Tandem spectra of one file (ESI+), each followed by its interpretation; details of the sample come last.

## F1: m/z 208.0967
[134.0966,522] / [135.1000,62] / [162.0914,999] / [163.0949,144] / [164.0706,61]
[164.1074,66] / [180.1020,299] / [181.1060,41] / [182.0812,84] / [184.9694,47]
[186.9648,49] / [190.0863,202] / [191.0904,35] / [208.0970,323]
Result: Ion C11H14NO3+, likely [M+H]+ of C11H13NO3; structure open. RT 12.0 min.
Peaks: m/z 208.0970 C11H14NO3+ precursor; m/z 190.0863 C11H12NO2+; m/z 182.0812 C9H12NO3+; m/z 180.1020 C10H14NO2+; m/z 164.1074 C10H14NO+; m/z 164.0706 C9H10NO2+; m/z 162.0914 C10H12NO+; m/z 134.0966 C9H12N+

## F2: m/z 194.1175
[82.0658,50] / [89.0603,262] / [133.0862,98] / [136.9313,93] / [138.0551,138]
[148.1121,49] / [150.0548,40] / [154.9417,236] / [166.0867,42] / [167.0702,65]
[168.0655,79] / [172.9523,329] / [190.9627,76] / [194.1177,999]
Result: Ion C11H16NO2+, likely [M+H]+ of C11H15NO2; structure open. RT 12.0 min.

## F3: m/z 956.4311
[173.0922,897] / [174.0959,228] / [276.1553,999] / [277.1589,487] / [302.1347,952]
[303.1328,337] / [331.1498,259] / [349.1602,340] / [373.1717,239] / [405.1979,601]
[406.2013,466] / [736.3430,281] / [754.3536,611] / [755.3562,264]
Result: Low-mass fragments fit 173.0922 C7H13N2O3+. RT 12.1 min.

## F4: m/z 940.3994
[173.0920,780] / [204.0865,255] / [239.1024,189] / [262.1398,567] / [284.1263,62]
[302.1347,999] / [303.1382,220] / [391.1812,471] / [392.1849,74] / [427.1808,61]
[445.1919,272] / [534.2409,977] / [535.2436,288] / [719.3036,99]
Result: Low-mass fragments fit 173.0920 C7H13N2O3+. RT 12.1 min.

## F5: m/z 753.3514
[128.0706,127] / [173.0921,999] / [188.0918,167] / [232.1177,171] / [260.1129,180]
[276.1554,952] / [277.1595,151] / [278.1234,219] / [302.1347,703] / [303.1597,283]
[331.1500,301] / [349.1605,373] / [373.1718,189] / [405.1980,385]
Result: Low-mass fragments fit 173.0921 C7H13N2O3+, 128.0706 C6H10NO2+. Candidate ion formulas, none certain: C37H49N6O11+, score 0.24. RT 12.1 min.

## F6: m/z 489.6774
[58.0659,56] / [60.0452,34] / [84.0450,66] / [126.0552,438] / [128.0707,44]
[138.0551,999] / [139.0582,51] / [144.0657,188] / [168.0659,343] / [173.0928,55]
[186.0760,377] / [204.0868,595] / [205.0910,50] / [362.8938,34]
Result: Low-mass fragments fit 168.0659 C8H10NO3+, 144.0657 C6H10NO3+, 138.0551 C7H8NO2+, 126.0552 C6H8NO2+, 84.0450 C4H6NO+. RT 12.1 min.

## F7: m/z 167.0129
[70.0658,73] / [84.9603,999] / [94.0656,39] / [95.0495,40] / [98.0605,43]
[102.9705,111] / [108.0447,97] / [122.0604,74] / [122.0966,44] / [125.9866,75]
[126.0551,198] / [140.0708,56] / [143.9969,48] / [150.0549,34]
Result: Probably not a sample metabolite as such: calcium adduct ion, CaC5H7N2O2+. RT 12.2 min.

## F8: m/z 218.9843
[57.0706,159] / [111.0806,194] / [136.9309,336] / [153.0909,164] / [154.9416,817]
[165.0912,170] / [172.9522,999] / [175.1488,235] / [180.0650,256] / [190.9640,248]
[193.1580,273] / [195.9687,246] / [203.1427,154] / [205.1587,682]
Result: No confident match or formula. RT 12.2 min.

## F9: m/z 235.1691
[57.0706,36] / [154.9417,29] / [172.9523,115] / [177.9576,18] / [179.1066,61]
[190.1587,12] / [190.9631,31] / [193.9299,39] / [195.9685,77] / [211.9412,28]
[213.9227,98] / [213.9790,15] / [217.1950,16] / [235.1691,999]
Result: Low-mass fragments fit 57.0706 C4H9+. RT 12.3 min.

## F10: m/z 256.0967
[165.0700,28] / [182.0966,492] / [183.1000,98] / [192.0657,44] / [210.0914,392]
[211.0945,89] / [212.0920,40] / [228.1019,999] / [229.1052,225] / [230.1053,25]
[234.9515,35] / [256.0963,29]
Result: Tentative composition C15H14NO3+. RT 12.4 min.
Peaks: m/z 256.0963 C15H14NO3+ precursor; m/z 228.1019 C14H14NO2+; m/z 210.0914 C14H12NO+; m/z 192.0657 C10H10NO3+; m/z 182.0966 C13H12N+

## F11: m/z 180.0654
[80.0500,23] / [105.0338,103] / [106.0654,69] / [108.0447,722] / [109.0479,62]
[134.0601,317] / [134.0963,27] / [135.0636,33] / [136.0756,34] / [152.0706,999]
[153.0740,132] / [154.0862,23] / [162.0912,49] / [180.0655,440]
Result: Ion C9H10NO3+, likely [M+H]+ of C9H9NO3; structure open. RT 12.4 min.
Peaks: m/z 180.0655 C9H10NO3+ precursor; m/z 152.0706 C8H10NO2+; m/z 134.0601 C8H8NO+; m/z 108.0447 C6H6NO+; m/z 106.0654 C7H8N+; m/z 105.0338 C7H5O+

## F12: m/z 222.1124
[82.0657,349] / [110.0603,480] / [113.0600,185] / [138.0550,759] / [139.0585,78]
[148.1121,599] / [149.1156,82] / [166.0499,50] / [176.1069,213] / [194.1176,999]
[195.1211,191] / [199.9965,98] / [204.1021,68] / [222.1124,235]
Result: Ion C12H16NO3+, likely [M+H]+ of C12H15NO3; structure open. RT 12.4 min.
Peaks: m/z 222.1124 C12H16NO3+ precursor; m/z 204.1021 C12H14NO2+; m/z 194.1176 C11H16NO2+; m/z 176.1069 C11H14NO+; m/z 166.0499 C8H8NO3+; m/z 148.1121 C10H14N+; m/z 138.0550 C7H8NO2+; m/z 113.0600 C6H9O2+; m/z 110.0603 C6H8NO+; m/z 82.0657 C5H8N+

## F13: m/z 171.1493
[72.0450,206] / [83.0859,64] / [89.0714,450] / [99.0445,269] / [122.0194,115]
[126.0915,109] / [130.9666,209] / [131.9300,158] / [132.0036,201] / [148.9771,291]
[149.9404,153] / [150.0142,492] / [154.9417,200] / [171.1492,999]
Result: Ion C9H19N2O+, likely [M+H]+ of C9H18N2O; structure open. Some main peaks are unassigned, so the spectrum may be mixed. RT 12.5 min.

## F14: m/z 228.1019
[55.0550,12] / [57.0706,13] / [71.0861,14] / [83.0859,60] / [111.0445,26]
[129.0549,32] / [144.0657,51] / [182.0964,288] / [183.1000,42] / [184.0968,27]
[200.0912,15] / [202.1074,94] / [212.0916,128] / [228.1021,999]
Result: Ion C14H14NO2+, likely [M+H]+ of C14H13NO2; structure open. RT 12.5 min.

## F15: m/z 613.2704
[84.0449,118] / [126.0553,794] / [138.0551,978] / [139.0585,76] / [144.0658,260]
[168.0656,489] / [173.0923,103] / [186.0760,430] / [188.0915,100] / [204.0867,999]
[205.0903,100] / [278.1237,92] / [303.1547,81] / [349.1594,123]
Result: Low-mass fragments fit 173.0923 C7H13N2O3+, 168.0656 C8H10NO3+, 144.0658 C6H10NO3+, 138.0551 C7H8NO2+, 126.0553 C6H8NO2+, 84.0449 C4H6NO+. RT 12.7 min.

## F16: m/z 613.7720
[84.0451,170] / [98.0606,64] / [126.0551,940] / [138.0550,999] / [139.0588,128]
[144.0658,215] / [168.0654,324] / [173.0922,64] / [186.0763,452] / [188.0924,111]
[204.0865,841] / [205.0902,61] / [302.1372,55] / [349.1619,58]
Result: Low-mass fragments fit 173.0922 C7H13N2O3+, 144.0658 C6H10NO3+, 138.0550 C7H8NO2+, 126.0551 C6H8NO2+, 98.0606 C5H8NO+, 84.0451 C4H6NO+. RT 12.8 min.

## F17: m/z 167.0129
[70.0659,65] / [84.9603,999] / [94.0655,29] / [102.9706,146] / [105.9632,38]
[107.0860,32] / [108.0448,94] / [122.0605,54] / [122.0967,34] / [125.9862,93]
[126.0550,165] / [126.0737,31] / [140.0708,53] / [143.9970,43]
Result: Probably not a sample metabolite as such: calcium adduct ion, CaC5H7N2O2+. RT 12.8 min.

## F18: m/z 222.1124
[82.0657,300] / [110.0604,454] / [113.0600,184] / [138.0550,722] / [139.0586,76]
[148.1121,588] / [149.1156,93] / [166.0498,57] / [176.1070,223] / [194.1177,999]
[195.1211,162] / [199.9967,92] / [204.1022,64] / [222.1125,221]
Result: Ion C12H16NO3+, likely [M+H]+ of C12H15NO3; structure open. RT 12.9 min.
Peaks: m/z 222.1125 C12H16NO3+ precursor; m/z 204.1022 C12H14NO2+; m/z 194.1177 C11H16NO2+; m/z 176.1070 C11H14NO+; m/z 166.0498 C8H8NO3+; m/z 148.1121 C10H14N+; m/z 138.0550 C7H8NO2+; m/z 113.0600 C6H9O2+; m/z 110.0604 C6H8NO+; m/z 82.0657 C5H8N+

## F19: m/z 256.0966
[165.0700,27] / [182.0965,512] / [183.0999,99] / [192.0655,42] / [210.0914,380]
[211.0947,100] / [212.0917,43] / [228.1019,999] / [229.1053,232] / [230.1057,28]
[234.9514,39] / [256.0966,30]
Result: Tentative composition C15H14NO3+. RT 12.9 min.
Peaks: m/z 256.0966 C15H14NO3+ precursor; m/z 228.1019 C14H14NO2+; m/z 210.0914 C14H12NO+; m/z 192.0655 C10H10NO3+; m/z 182.0965 C13H12N+

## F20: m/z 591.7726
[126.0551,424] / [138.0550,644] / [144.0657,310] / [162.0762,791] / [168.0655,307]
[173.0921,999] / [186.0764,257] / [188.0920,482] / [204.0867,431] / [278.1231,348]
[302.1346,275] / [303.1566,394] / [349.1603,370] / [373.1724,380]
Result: Low-mass fragments fit 173.0921 C7H13N2O3+, 168.0655 C8H10NO3+, 162.0762 C6H12NO4+, 144.0657 C6H10NO3+, 138.0550 C7H8NO2+, 126.0551 C6H8NO2+. RT 12.9 min.

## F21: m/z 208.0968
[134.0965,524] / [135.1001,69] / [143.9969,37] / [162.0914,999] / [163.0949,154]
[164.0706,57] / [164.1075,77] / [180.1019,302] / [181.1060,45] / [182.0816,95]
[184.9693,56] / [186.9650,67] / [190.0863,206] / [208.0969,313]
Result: Ion C11H14NO3+, likely [M+H]+ of C11H13NO3; structure open. RT 13.0 min.
Peaks: m/z 208.0969 C11H14NO3+ precursor; m/z 190.0863 C11H12NO2+; m/z 182.0816 C9H12NO3+; m/z 180.1019 C10H14NO2+; m/z 164.1075 C10H14NO+; m/z 164.0706 C9H10NO2+; m/z 162.0914 C10H12NO+; m/z 134.0965 C9H12N+

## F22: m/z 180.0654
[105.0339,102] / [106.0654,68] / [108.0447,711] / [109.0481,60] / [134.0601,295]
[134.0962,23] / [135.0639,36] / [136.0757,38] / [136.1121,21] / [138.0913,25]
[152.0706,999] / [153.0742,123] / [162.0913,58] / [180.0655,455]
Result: Ion C9H10NO3+, likely [M+H]+ of C9H9NO3; structure open. RT 13.1 min.
Peaks: m/z 180.0655 C9H10NO3+ precursor; m/z 152.0706 C8H10NO2+; m/z 134.0601 C8H8NO+; m/z 108.0447 C6H6NO+; m/z 106.0654 C7H8N+; m/z 105.0339 C7H5O+

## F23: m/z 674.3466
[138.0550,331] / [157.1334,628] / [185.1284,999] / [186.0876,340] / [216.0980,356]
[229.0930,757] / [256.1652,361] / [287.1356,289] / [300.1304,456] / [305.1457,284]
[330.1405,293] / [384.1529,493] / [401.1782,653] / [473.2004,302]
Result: Low-mass fragments fit 157.1334 C8H17N2O+, 138.0550 C7H8NO2+. Candidate ion formulas, none certain: C33H48N5O10+, score 0.13; C34H44N9O6+, score 0.09. RT 13.1 min.

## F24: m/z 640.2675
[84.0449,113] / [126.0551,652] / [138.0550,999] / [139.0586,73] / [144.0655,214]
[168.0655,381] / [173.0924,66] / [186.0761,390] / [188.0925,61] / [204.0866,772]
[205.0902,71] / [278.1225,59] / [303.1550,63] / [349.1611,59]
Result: Low-mass fragments fit 173.0924 C7H13N2O3+, 168.0655 C8H10NO3+, 144.0655 C6H10NO3+, 138.0550 C7H8NO2+, 126.0551 C6H8NO2+, 84.0449 C4H6NO+. RT 13.3 min.

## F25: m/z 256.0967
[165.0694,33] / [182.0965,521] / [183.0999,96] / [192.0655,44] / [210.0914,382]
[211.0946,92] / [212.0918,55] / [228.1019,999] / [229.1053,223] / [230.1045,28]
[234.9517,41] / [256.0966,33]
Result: Tentative composition C15H14NO3+. RT 13.5 min.
Peaks: m/z 256.0966 C15H14NO3+ precursor; m/z 228.1019 C14H14NO2+; m/z 210.0914 C14H12NO+; m/z 192.0655 C10H10NO3+; m/z 182.0965 C13H12N+

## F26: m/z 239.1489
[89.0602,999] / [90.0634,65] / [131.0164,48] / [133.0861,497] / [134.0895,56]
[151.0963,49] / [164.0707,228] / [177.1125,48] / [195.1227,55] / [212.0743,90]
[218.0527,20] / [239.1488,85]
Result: Low-mass fragments fit 133.0861 C6H13O3+, 89.0602 C4H9O2+. RT 13.6 min.

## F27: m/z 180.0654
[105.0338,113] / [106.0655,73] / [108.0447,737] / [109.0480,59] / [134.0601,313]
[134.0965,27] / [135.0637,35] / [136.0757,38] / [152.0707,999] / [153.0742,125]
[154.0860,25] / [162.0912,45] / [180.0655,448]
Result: Ion C9H10NO3+, likely [M+H]+ of C9H9NO3; structure open. RT 13.8 min.
Peaks: m/z 180.0655 C9H10NO3+ precursor; m/z 152.0707 C8H10NO2+; m/z 134.0601 C8H8NO+; m/z 108.0447 C6H6NO+; m/z 106.0655 C7H8N+; m/z 105.0338 C7H5O+

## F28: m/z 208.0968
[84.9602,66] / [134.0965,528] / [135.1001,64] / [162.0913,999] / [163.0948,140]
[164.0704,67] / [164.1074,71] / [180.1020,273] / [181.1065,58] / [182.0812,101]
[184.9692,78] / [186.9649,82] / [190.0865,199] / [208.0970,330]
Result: Ion C11H14NO3+, likely [M+H]+ of C11H13NO3; structure open. RT 13.9 min.
Peaks: m/z 208.0970 C11H14NO3+ precursor; m/z 190.0865 C11H12NO2+; m/z 182.0812 C9H12NO3+; m/z 180.1020 C10H14NO2+; m/z 164.1074 C10H14NO+; m/z 164.0704 C9H10NO2+; m/z 162.0913 C10H12NO+; m/z 134.0965 C9H12N+

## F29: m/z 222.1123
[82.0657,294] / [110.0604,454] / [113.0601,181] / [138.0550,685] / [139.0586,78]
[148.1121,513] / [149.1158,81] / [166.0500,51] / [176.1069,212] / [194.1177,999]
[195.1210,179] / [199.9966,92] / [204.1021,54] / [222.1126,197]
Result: Ion C12H16NO3+, likely [M+H]+ of C12H15NO3; structure open. RT 14.2 min.
Peaks: m/z 222.1126 C12H16NO3+ precursor; m/z 204.1021 C12H14NO2+; m/z 194.1177 C11H16NO2+; m/z 176.1069 C11H14NO+; m/z 166.0500 C8H8NO3+; m/z 148.1121 C10H14N+; m/z 138.0550 C7H8NO2+; m/z 113.0601 C6H9O2+; m/z 110.0604 C6H8NO+; m/z 82.0657 C5H8N+

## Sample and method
Organism: Clostridium difficile
Acquired on: UHPLC dionex 3000- qExactive Focus
Strain: 630Δerm
Genotype: csfV ΔpgdA ΔpgdB triple mutant
Medium: sporulation medium
Material: peptidoglycan muropeptides from vegetative cells
Time: 6 h exponential growth
Dataset: 2020 LCMS CdifficilePGs deacetylation
Keywords: N-deacetylase, Lysozyme, peptidoglycan
